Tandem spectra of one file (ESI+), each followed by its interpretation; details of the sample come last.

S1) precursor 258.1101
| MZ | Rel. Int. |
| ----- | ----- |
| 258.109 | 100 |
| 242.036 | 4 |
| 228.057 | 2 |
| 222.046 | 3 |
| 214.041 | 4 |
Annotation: Ion formula probably C8H21NO6P+. A better scan would help confirm this. Observed at 0.6 min.

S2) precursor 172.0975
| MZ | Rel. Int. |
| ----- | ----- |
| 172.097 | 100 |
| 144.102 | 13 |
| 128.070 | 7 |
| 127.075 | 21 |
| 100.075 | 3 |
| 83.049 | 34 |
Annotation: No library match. Formula: undetermined. Mass differences fit CO to 144.102, CH3NO to 127.075. Low-mass fragments fit 144.102 C7H14NO2+, 128.070 C6H10NO2+, 127.075 C7H11O2+, 100.075 C5H10NO+, 83.049 C5H7O+. Observed at 0.8 min.

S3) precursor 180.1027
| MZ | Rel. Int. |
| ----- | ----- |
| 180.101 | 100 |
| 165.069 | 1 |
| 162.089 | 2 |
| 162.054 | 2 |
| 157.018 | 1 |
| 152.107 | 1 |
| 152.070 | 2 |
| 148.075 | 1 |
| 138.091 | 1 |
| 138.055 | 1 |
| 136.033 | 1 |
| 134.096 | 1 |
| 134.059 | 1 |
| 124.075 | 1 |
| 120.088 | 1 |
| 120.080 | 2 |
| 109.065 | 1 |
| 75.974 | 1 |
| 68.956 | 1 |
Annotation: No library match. Formula: undetermined. Mass differences fit CO to 152.107, CH4O to 148.075, C3H6 to 138.055, C2H6O to 134.059. Low-mass fragments fit 152.107 C9H14NO+, 152.070 C8H10NO2+, 138.091 C8H12NO+, 134.096 C9H12N+, 124.075 C7H10NO+, 120.080 C8H10N+, 109.065 C7H9O+. Often a marker: 120.080 (phenylalanine immonium); isomers are possible. Observed at 0.8 min.

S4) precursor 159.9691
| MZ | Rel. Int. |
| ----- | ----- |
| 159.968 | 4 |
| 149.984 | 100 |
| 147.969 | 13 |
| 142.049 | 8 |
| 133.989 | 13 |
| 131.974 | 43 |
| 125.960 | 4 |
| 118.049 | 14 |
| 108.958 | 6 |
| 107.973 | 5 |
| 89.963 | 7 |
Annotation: Likely inorganic or metal-containing ion. Confidence 0.80. Observed at 0.8 min.

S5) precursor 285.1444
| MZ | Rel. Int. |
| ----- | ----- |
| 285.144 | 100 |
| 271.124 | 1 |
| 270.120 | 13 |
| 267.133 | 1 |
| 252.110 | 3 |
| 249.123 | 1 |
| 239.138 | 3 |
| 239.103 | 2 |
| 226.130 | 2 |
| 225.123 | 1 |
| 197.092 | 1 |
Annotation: [M+H]+ of C13H20N2O5, probably Palythene, CC=CNC1=C(OC)C(=NCC(=O)O)CC(O)(CO)C1. Confidence 0.74. Observed at 0.9 min.
Chance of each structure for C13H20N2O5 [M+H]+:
  Palythene, CC=CNC1=C(OC)C(=NCC(=O)O)CC(O)(CO)C1: 0.74
  not listed: 0.26
Assigned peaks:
  285.144 C13H21N2O5+ precursor
  270.120 C12H18N2O5+•
  267.133 C13H19N2O4+
  252.110 C12H16N2O4+•
  249.123 C13H17N2O3+
  239.138 C12H19N2O3+
  226.130 C11H18N2O3+•
  225.123 C11H17N2O3+
  197.092 C9H13N2O3+

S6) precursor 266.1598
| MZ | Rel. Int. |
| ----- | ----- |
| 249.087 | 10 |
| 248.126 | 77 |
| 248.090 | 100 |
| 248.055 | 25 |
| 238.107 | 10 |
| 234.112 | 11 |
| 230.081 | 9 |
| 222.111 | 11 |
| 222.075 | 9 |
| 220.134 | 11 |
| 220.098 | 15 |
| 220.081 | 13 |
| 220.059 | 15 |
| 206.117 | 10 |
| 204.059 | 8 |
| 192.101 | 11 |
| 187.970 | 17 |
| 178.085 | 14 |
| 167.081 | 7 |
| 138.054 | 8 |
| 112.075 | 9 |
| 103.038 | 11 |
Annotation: Ion formula probably C11H24NO6+. The call may need more than this one scan. Observed at 0.9 min.

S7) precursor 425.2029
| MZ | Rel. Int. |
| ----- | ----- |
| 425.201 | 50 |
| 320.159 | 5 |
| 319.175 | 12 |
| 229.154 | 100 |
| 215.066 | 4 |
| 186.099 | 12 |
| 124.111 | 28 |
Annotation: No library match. Formula candidates: C19H29N4O7+, score 0.72. Top candidate: [M+H]+ of C19H28N4O7. Under C19H29N4O7+: assigned ions: 320.159 C16H22N3O4+, 319.175 C16H23N4O3+, 229.154 C11H21N2O3+, 215.066 C8H11N2O5+, 124.111 C8H14N+. Observed at 0.9 min.

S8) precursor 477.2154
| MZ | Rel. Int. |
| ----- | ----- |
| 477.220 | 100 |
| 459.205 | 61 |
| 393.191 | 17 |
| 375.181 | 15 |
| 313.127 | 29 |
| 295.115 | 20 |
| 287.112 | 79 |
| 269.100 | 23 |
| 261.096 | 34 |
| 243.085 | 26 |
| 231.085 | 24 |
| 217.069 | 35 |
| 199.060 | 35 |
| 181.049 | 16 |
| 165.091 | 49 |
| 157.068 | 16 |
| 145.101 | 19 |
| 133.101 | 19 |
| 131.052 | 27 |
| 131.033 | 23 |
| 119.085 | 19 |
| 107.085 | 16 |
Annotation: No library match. Formula: undetermined. Mass differences fit H2O to 459.205. Low-mass fragments fit 165.091 C10H13O2+, 145.101 C11H13+, 133.101 C10H13+, 131.033 C5H7O4+, 119.085 C9H11+, 107.085 C8H11+. Observed at 0.9 min.

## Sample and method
Source given for the study: environmental samples
Acquired on: LTQ Orbitrap Elite
Study design: Marine dissolved organic matter was collected from a pier over a diel cycle in 2022 and profiled by non-targeted LC-MS/MS in positive mode.
Setting: coastal pier, diel sampling
Material: seawater dissolved organic matter
Method: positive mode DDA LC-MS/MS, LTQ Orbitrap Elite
Extract: PPL solid-phase extraction
Title: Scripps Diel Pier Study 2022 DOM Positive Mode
